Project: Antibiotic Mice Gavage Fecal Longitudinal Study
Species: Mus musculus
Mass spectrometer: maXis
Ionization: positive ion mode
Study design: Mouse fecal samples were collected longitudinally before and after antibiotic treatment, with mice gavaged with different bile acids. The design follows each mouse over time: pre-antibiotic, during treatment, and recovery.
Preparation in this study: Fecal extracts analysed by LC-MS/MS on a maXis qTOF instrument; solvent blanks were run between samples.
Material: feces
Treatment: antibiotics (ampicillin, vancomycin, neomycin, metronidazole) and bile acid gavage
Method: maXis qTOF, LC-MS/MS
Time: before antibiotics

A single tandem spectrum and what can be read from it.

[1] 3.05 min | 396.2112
strong (>30%): 187.1429 [C9H19N2O2+]
medium (5-30%): 142.1222 [C8H16NO+] 86.0987 110.0719 [C5H8N3+] 136.0751 [C8H10NO+] 334.1748 [C17H24N3O4+ (loss of C2H6O2)] 352.1831 182.0849 188.1414 173.0909 [C7H13N2O3+] 101.0717 [C4H9N2O+] 201.0865 [C8H13N2O4+] 143.0823 [C6H11N2O2+] 120.0821 124.1137 169.1316 153.1090 159.1132 [C7H15N2O2+] 131.0837 169.1045 217.1117 109.0988 129.0977 200.1099 255.0566 107.0480 308.1977 138.0922
Result: Tentative composition C19H30N3O6+.
Chance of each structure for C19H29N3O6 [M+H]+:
  Thr-Ile-Tyr, CCC(C)C(NC(=O)C(N)C(C)O)C(=O)NC(Cc1ccc(O)cc1)C(=O)O 0.14
  Thr-Leu-Tyr, CC(C)CC(NC(=O)C(N)C(C)O)C(=O)NC(Cc1ccc(O)cc1)C(=O)O 0.09
  Leu-Thr-Tyr, CC(C)CC(N)C(=O)NC(C(=O)NC(Cc1ccc(O)cc1)C(=O)O)C(C)O 0.04
  not listed 0.73
